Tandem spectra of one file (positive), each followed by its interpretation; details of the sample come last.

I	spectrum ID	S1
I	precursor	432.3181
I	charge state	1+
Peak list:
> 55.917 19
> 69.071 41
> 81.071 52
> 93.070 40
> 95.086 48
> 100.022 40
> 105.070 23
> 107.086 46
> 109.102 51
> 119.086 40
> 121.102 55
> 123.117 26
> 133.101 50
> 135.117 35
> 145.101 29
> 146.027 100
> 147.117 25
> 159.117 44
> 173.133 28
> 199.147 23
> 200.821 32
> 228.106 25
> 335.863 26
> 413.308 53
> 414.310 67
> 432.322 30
Tentative composition C27H43O4+. The selected precursor is its M+1 isotope peak. (p = 0.68). RT = 261 s

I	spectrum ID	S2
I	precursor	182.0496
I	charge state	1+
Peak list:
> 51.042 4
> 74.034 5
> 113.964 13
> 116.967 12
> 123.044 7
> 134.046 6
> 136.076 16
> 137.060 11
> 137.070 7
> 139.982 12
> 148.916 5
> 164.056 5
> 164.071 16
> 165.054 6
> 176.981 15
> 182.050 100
Tentative composition C6H8N5S+. The call may need more than this one scan. RT = 43 s

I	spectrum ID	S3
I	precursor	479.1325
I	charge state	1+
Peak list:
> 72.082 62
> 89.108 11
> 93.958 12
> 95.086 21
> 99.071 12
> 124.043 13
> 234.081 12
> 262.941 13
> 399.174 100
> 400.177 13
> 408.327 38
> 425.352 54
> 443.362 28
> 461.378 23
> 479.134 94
Fragments with one fitting formula: 95.086 C7H11+, 89.108 C4H13N2+. RT = 244 s

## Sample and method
Organism or sample type: Rattus norvegicus
Instrument: Q Exactive
Treatment: prebiotic diet (GOS and polydextrose)
Method: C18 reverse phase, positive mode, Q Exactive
Strain: Sprague Dawley
Sleep: sleep deprivation
Time: time point 3
Latitude and longitude as deposited: 42.06 N, 87.67 W
Extract: methanol-water methanol-water (1:1)
Material: feces
Title: ONR Primary - Stool and Plasma
Accession: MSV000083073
